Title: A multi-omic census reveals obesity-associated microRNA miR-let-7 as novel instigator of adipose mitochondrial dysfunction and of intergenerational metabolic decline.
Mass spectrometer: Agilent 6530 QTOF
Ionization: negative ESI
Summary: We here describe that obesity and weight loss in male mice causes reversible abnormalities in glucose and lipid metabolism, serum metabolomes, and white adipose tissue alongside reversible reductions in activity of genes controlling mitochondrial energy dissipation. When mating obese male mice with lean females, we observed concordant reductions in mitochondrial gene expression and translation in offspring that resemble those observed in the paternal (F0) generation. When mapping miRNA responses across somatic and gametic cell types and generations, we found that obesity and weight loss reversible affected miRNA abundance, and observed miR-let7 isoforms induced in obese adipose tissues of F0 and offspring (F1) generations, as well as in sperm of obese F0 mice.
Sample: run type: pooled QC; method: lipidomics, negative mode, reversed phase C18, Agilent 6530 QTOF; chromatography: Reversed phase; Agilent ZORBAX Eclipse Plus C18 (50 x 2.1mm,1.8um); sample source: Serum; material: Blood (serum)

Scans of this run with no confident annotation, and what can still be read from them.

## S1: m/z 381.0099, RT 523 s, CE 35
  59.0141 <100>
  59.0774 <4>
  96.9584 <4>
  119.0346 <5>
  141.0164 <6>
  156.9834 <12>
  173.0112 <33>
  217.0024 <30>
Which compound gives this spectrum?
By mass alone: 59.0141 C2H3O2-. Formula candidates: C10H14N4O6PS2-, score 0.26. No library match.

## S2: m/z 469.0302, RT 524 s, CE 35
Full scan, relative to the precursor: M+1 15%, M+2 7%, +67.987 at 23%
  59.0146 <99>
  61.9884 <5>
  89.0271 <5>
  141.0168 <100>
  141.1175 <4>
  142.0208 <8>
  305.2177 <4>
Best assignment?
Likely salt cluster ion: C12H18O12Na5-.

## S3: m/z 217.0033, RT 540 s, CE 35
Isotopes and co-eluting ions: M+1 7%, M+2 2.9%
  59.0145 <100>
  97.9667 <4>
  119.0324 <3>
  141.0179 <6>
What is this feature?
By mass alone: 59.0145 C2H3O2-. Formula candidates: C5H5N4O4S-, score 0.56. If right, neutral C5H6N4O4S, [M-H]-. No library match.

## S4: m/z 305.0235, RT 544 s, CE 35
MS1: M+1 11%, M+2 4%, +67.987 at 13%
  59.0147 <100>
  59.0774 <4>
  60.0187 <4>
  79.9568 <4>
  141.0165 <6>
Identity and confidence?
Likely salt cluster ion: C8H12O8Na3-.

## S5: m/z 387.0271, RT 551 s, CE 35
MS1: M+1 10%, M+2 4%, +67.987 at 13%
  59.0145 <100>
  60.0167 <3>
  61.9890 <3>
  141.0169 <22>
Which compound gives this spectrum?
Likely salt cluster ion: C10H15O10Na4-.

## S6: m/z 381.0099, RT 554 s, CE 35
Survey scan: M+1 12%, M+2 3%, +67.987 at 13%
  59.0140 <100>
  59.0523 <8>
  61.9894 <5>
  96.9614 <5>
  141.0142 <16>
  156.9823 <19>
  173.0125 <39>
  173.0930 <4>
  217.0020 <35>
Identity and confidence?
By mass alone: 59.0140 C2H3O2-. Formula candidates: C10H14N4O6PS2-, score 0.25. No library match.

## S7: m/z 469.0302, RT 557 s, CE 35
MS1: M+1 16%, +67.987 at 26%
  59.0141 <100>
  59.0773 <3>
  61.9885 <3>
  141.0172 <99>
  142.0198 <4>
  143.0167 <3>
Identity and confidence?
Likely salt cluster ion: C12H18O12Na5-.

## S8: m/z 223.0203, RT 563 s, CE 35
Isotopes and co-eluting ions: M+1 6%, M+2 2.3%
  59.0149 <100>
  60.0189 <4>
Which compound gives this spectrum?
Likely salt cluster ion: C6H9O6Na2-.

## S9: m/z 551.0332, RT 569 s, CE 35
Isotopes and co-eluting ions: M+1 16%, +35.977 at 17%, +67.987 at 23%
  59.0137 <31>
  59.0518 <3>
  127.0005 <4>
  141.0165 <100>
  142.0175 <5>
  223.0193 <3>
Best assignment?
Likely salt cluster ion: C14H21O14Na6-.

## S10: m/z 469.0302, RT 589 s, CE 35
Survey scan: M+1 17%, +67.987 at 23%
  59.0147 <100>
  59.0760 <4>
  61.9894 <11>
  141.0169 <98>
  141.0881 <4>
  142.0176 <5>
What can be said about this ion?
Likely salt cluster ion: C12H18O12Na5-.

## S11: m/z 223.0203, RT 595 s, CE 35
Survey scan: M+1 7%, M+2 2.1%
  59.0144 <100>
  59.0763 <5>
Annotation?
Formula candidates: C5H7N2O8-, score 0.48; C7H12O4PS-, score 0.26. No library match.

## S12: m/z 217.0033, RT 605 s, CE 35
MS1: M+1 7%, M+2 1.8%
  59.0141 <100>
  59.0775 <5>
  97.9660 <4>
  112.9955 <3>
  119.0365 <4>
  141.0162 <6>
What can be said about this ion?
By mass alone: 59.0141 C2H3O2-. Formula candidates: C4H11O6P2-, score 0.43; C5H5N4O4S-, score 0.31. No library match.

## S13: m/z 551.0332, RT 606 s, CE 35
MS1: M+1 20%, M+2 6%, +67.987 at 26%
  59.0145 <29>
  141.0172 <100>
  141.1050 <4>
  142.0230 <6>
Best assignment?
Likely salt cluster ion: C14H21O14Na6-.

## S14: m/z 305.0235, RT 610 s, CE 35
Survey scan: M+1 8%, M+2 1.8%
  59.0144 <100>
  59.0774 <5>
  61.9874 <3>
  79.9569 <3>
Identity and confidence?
Likely salt cluster ion: C8H12O8Na3-.

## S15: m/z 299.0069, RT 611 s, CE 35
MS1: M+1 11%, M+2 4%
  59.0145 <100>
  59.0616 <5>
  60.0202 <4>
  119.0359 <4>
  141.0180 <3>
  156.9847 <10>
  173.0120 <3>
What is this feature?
By mass alone: 59.0616 C2H7N2-, 59.0145 C2H3O2-. Formula: undetermined. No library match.

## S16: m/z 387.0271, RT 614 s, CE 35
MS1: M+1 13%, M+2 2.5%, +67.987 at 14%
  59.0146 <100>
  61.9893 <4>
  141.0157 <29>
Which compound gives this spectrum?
Likely salt cluster ion: C10H15O10Na4-.

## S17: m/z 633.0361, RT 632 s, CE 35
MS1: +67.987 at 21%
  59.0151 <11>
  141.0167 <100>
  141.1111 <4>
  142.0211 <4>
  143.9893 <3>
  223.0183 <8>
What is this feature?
Likely salt cluster ion: C16H24O16Na7-.

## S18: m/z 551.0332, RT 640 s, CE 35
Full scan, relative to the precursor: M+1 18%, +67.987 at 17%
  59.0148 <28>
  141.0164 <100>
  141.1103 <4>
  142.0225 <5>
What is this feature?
Likely salt cluster ion: C14H21O14Na6-.

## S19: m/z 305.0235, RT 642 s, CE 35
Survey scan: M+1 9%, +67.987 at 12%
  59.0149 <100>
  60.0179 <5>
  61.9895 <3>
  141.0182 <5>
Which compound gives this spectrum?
Likely salt cluster ion: C8H12O8Na3-.

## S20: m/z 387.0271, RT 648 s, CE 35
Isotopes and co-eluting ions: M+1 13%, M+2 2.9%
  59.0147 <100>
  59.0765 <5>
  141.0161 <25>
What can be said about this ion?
Likely salt cluster ion: C10H15O10Na4-.

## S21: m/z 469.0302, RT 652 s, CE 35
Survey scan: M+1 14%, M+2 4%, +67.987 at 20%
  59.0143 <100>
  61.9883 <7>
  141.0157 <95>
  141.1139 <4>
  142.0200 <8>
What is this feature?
Likely salt cluster ion: C12H18O12Na5-.

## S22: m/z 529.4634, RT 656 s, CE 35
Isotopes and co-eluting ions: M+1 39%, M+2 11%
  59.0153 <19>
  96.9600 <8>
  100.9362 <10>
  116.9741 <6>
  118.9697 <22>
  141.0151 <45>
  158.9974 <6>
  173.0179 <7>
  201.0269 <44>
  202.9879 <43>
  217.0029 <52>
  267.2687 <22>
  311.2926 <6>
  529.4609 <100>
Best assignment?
Tentative composition C35H61O3-. Some main peaks are unassigned, so the spectrum may be mixed.

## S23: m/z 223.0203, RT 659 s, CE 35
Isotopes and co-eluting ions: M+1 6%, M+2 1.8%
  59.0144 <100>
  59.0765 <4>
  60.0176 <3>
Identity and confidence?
Formula candidates: C7H12O4PS-, score 0.15. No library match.

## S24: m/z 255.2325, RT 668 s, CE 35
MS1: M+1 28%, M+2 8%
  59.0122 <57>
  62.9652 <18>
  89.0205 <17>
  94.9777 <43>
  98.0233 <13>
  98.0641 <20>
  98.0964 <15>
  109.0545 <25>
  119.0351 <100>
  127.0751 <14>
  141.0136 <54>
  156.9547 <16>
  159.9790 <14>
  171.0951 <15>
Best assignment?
Tentative composition C16H31O2-. Some main peaks are unassigned, so the spectrum may be mixed.

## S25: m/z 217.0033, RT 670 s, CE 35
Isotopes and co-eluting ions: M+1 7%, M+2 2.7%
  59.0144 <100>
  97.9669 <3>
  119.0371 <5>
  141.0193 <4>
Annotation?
By mass alone: 59.0144 C2H3O2-. Formula candidates: C5H5N4O4S-, score 0.40. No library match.

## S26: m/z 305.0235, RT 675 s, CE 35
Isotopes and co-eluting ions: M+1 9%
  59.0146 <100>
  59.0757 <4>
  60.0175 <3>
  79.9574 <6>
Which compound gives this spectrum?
Likely salt cluster ion: C8H12O8Na3-.

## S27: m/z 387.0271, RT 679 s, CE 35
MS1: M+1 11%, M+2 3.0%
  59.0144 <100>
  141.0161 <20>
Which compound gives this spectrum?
Likely salt cluster ion: C10H15O10Na4-.

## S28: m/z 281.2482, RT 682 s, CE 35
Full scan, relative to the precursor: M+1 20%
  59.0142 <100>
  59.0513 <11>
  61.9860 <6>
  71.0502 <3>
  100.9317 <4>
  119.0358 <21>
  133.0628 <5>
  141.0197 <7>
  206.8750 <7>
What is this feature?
Tentative composition C18H33O2-.
Peaks: 59.0142 = C2H3O2-

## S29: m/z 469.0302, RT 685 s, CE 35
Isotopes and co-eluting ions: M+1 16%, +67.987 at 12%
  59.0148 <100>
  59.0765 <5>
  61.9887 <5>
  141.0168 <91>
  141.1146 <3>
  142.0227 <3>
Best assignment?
Likely salt cluster ion: C12H18O12Na5-.
